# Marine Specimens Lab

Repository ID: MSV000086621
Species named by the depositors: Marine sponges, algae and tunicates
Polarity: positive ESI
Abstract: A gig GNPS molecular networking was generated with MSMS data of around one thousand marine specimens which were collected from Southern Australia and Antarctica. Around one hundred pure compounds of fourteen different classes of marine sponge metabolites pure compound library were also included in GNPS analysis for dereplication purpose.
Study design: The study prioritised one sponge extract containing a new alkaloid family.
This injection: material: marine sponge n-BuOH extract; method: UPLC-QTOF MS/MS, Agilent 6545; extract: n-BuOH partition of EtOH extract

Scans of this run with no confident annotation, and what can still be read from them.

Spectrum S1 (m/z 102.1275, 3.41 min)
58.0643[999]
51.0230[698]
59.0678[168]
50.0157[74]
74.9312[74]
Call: Likely Triethylamine, CCN(CC)CC (C6H15N, [M+H]+). Likely class: Organonitrogen compounds. Confidence 0.76.
Annotated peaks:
  m/z 58.0643 C3H8N+ loss of C3H8
Candidates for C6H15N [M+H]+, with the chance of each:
  Triethylamine, CCN(CC)CC 76%
  something else 24%

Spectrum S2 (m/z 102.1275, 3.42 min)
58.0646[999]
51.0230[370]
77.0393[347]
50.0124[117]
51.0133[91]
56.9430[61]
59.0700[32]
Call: Likely formula C6H15N ([M+H]+, ion C6H16N+). Likely class: Organonitrogen compounds. A better scan would help confirm this. Confidence 0.88.
Annotated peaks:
  m/z 58.0646 C3H8N+ loss of C3H8
Candidates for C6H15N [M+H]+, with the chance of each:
  Triethylamine, CCN(CC)CC 31%
  1,3-Dimethylbutylamine, CC(C)CC(C)N 7%
  N,N-dimethylbutylamine, CCCCN(C)C 6%
  hexylamine, CCCCCCN 5%
  something else 51%

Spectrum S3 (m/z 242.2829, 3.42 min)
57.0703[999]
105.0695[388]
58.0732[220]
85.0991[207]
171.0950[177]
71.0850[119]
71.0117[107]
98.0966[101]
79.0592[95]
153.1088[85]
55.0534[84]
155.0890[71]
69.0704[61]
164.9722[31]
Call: Composition C16H36N+; not identified further.

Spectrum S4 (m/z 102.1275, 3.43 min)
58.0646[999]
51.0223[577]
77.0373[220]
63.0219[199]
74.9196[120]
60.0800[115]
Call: Likely formula C6H15N ([M+H]+, ion C6H16N+).

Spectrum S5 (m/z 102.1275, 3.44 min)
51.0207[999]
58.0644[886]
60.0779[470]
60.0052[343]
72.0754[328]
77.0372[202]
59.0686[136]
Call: Composition C6H16N+; not identified further. A better scan would help confirm this. Much of the strong signal is not assigned to this ion.

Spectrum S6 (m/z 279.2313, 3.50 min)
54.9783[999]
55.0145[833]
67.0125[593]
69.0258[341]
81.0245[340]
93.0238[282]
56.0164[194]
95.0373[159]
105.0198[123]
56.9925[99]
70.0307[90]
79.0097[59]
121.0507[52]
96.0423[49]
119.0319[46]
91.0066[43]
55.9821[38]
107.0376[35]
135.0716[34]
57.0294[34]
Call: Composition C18H31O2+; not identified further. A better scan would help confirm this. Much of the strong signal is not assigned to this ion.

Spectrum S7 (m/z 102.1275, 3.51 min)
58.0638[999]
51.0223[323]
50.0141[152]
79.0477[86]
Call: Likely Triethylamine, CCN(CC)CC (C6H15N, [M+H]+). Likely class: Organonitrogen compounds. Confidence 0.76.
Annotated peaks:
  m/z 58.0638 C3H8N+ loss of C3H8
Candidates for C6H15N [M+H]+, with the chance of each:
  Triethylamine, CCN(CC)CC 76%
  something else 24%

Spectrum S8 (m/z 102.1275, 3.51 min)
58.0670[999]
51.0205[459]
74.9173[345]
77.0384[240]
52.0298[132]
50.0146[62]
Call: Composition C6H16N+; not identified further. A better scan would help confirm this. Much of the strong signal is not assigned to this ion.

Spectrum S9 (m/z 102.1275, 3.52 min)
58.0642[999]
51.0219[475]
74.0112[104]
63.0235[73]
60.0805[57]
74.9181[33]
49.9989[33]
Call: Likely formula C6H15N ([M+H]+, ion C6H16N+). Likely class: Organonitrogen compounds. Confidence 0.89.
Annotated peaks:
  m/z 60.0805 C3H10N+ loss of C3H6
  m/z 58.0642 C3H8N+ loss of C3H8
Candidates, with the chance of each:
  Triethylamine, CCN(CC)CC as [M+H]+ 40%
  trimethyl(propyl)azanium, CCC[N+](C)(C)C as [M]+ 22%
  N,N-dimethylbutylamine, CCCCN(C)C as [M+H]+ 5%
  diethyl(dimethyl)azanium, CC[N+](C)(C)CC as [M]+ 4%
  something else 29%

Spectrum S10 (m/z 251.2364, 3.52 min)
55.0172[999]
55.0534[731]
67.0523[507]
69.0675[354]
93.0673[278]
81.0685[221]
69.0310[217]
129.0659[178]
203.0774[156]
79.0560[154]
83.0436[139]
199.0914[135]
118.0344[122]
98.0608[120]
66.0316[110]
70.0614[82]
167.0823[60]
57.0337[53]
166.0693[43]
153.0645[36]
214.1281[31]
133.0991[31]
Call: Best ion formula, uncertain: C17H31O+. A better scan would help confirm this. Much of the strong signal is not assigned to this ion.

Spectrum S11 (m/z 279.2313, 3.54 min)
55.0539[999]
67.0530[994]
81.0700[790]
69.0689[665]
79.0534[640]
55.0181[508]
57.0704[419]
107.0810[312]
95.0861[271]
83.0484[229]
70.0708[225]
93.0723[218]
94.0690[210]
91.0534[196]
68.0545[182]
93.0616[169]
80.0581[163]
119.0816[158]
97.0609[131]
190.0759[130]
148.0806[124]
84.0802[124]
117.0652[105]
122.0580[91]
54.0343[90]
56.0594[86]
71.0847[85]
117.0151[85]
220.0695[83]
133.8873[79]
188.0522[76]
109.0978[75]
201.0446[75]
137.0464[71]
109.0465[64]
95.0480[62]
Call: By mass alone: 95.0861 C7H11+, 81.0700 C6H9+, 71.0847 C5H11+, 69.0689 C5H9+, 57.0704 C4H9+, 55.0539 C4H7+, 55.0181 C3H3O+, 54.0343 C3H4N+.

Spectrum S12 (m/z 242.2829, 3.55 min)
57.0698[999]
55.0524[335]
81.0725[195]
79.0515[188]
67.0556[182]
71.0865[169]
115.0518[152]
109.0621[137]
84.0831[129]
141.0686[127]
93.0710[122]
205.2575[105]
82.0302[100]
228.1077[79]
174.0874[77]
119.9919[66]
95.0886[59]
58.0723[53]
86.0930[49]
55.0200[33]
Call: Composition C16H36N+; not identified further.

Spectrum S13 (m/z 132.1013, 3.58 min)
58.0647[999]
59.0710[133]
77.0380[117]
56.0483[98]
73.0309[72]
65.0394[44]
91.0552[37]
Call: Composition C6H14NO2+; not identified further. A better scan would help confirm this. Confidence 0.98.
Annotated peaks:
  m/z 65.0394 C5H5+ loss of CH9NO2
  m/z 58.0647 C3H8N+ loss of C3H6O2
  m/z 56.0483 C3H6N+ loss of C3H8O2

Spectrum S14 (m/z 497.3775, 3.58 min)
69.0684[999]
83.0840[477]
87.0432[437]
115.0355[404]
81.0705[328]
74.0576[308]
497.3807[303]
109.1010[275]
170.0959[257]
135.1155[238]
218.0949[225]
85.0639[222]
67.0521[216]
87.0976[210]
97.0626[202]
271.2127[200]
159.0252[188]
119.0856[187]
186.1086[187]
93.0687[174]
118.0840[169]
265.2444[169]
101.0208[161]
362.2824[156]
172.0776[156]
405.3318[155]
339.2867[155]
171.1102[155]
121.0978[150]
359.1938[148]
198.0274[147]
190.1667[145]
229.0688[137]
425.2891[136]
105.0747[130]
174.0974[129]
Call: By mass alone: 119.0856 C9H11+, 109.1010 C8H13+, 87.0432 C4H7O2+, 83.0840 C6H11+, 81.0705 C6H9+, 69.0684 C5H9+.

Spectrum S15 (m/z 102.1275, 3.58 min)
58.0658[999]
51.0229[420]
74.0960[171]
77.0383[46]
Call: Likely Triethylamine, CCN(CC)CC (C6H15N, [M+H]+). Likely class: Organonitrogen compounds. Confidence 0.76.
Annotated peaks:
  m/z 74.0960 C4H12N+ loss of C2H4
  m/z 58.0658 C3H8N+ loss of C3H8
Candidates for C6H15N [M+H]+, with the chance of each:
  Triethylamine, CCN(CC)CC 76%
  something else 24%
